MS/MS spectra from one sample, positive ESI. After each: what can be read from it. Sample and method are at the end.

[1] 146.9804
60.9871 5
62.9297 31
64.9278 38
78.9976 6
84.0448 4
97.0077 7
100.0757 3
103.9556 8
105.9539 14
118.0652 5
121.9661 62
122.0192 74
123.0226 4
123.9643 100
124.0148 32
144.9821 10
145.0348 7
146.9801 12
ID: Likely inorganic or metal-containing ion. This scan alone may not settle the call. Estimated probability 0.78. Observed at 6.1 min.

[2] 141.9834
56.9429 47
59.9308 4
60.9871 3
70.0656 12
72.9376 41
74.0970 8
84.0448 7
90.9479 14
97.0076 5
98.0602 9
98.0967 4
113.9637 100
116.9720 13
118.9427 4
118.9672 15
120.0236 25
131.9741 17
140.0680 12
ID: Likely inorganic or metal-containing ion. Estimated probability 0.80. Observed at 6.1 min.

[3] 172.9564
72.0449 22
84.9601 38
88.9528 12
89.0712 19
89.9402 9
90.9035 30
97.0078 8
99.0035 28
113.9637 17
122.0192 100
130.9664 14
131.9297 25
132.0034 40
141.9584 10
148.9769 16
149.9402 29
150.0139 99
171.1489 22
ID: Likely inorganic or metal-containing ion. Estimated probability 0.80. Observed at 6.1 min.

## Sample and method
Acquired on: Q Exactive Plus
Run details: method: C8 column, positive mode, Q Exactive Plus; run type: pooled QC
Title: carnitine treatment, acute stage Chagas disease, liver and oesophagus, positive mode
